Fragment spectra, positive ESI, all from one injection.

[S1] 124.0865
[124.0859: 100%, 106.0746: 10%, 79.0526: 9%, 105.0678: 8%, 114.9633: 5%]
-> Ion formula probably C6H10N3+. A better scan would help confirm this. Observed at 359 s.

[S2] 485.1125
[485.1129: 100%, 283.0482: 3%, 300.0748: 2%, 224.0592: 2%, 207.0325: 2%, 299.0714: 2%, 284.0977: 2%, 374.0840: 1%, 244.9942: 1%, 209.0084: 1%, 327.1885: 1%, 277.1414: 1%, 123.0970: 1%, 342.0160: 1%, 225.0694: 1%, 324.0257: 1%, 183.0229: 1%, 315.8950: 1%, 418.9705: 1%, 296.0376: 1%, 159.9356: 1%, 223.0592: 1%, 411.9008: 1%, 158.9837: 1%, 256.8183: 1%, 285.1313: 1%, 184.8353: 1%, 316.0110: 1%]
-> Ion formula probably C23H21F3N2NaO3S+. This ion alone may not settle the call. Estimated probability 0.75. Observed at 355 s.
Annotated peaks: 485.1129 C23H21F3N2NaO3S+ precursor | 296.0376 C16H10NO3S+ | 277.1414 C17H20NNaO+• | 123.0970 C6H13F2+

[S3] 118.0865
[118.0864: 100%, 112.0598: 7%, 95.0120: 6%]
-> Ion formula probably C5H12NO2+. A better scan would help confirm this. Observed at 372 s.

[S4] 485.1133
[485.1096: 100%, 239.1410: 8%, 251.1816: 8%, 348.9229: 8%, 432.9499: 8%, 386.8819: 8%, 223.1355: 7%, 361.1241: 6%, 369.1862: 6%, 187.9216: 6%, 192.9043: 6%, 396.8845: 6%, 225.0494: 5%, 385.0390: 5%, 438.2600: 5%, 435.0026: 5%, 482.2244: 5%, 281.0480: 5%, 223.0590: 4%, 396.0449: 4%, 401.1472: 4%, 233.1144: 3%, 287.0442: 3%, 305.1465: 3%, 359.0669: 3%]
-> Ion formula probably C23H21F3N2NaO3S+. This ion alone may not settle the call. Observed at 357 s.

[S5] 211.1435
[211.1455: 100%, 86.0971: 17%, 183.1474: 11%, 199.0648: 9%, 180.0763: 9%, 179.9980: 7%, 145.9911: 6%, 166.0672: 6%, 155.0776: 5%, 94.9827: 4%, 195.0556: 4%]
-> Neutral losses: CO to 183.1474. Low-mass fragments fit 86.0971 C5H12N+. Observed at 364 s.

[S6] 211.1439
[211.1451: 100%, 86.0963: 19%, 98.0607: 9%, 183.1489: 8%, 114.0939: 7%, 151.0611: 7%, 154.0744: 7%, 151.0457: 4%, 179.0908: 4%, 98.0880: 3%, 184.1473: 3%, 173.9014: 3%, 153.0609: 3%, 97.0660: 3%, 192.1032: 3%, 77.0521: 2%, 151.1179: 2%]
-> [M+H]+ of C11H18N2O2; a weak lead is Cyclo(proline-leucine), CC(C)CC1NC(=O)C2CCCN2C1=O or something close to it. Class: Carboxylic acids and derivatives. Estimated probability 0.61. Observed at 366 s.
Annotated peaks: 211.1451 C11H19N2O2+ precursor | 183.1489 C10H19N2O+ loss of CO | 154.0744 C7H10N2O2+• | 151.0611 C8H9NO2+• | 98.0607 C5H8NO+ | 86.0963 C5H12N+
Chance of each structure for C11H18N2O2 [M+H]+: Cyclo(proline-leucine), CC(C)CC1NC(=O)C2CCCN2C1=O: 0.44 | CCCCC1NC(=O)C2CCCN2C1=O: 0.05 | none of these: 0.51

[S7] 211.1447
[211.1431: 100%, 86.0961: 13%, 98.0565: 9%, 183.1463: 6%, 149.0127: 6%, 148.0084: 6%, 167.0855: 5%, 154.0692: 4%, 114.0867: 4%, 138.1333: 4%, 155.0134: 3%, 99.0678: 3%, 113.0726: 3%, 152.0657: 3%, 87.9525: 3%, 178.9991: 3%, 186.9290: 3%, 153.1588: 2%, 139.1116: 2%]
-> C11H19N2O2+; most likely C11H18N2O2 as [M+H]+. No structure assigned. Observed at 358 s.

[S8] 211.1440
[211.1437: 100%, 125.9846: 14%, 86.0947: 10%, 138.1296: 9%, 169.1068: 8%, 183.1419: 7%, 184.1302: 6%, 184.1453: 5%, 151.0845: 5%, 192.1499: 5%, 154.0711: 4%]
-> Ion formula probably C11H19N2O2+. Observed at 360 s.

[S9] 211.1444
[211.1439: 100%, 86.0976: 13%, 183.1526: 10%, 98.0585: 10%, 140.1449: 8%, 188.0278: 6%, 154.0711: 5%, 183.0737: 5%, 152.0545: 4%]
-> Ion formula C11H19N2O2+; adduct and structure open. A better scan would help confirm this. Observed at 367 s.

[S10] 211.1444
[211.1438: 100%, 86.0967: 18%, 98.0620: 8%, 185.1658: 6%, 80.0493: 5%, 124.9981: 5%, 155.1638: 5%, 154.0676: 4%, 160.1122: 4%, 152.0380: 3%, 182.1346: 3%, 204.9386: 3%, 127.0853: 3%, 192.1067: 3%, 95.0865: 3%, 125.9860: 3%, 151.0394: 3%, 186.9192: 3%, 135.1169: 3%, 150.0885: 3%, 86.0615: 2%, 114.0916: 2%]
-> Ion formula probably C11H19N2O2+. Observed at 350 s.

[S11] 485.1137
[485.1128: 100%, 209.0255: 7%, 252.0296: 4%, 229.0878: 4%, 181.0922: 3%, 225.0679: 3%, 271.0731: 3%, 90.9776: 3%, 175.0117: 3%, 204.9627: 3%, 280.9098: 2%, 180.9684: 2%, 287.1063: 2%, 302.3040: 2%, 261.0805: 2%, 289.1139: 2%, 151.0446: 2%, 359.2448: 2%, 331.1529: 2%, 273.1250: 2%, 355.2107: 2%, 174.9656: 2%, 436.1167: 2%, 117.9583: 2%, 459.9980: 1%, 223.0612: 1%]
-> Ion formula probably C23H21F3N2NaO3S+. This ion alone may not settle the call. Estimated probability 0.88. Observed at 355 s.
Annotated peaks: 485.1128 C23H21F3N2NaO3S+ precursor | 209.0255 C10H9O3S+ | 151.0446 C3H7F3N2Na+ | 117.9583 C2NO3S+ | 90.9776 C3NaO2+

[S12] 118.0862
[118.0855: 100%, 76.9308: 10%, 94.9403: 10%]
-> Ion formula probably C5H12NO2+. Observed at 360 s.

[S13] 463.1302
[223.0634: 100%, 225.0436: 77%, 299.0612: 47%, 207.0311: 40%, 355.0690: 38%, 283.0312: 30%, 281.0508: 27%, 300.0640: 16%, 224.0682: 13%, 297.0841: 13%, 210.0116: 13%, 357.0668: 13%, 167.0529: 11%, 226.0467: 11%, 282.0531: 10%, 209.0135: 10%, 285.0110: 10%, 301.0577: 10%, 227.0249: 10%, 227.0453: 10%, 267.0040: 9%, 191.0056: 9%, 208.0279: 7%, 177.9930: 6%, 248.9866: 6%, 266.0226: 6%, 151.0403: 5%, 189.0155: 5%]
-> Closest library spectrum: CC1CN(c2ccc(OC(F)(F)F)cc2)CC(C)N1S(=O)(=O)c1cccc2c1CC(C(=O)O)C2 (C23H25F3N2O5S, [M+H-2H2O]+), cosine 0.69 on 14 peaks; too weak to name it. Observed at 356 s.

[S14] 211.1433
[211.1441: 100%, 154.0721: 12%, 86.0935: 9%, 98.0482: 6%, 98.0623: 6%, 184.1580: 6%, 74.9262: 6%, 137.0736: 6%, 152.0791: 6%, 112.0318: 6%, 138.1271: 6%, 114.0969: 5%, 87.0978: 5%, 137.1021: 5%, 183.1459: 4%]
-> [M+H]+ of C11H18N2O2; a weak lead is Cyclo(proline-leucine), CC(C)CC1NC(=O)C2CCCN2C1=O or something close to it. Observed at 352 s.

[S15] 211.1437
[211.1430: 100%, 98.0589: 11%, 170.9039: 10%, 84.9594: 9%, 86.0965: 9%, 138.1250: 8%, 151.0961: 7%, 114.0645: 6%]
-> C11H19N2O2+; most likely C11H18N2O2 as [M+H]+. No structure assigned. Observed at 362 s.

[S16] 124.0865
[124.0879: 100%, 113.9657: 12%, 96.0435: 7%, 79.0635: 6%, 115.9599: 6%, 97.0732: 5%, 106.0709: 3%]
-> Ion formula probably C6H10N3+. A better scan would help confirm this. Observed at 380 s.

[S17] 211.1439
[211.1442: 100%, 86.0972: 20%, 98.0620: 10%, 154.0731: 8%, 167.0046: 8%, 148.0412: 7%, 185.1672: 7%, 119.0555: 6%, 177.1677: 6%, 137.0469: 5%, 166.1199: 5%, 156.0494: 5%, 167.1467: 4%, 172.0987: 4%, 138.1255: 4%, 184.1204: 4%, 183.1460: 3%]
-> Ion formula probably C11H19N2O2+. Observed at 367 s.

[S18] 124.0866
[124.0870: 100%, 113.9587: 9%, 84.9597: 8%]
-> Ion formula probably C6H10N3+. A better scan would help confirm this. Observed at 362 s.

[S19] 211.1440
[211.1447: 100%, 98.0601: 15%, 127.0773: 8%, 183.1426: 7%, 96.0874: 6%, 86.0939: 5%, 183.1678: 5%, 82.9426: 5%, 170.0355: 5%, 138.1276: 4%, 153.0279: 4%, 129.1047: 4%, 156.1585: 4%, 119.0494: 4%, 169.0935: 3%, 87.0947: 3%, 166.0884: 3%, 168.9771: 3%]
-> C11H19N2O2+; most likely C11H18N2O2 as [M+H]+. No structure assigned. Observed at 354 s.

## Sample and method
Mass spectrometer: maXis
Run details: method: C18 reverse phase, positive ESI, maXis Impact HD; run type: blank
Title: HMP cultures full set
Keywords: bacteria, cultures, gut
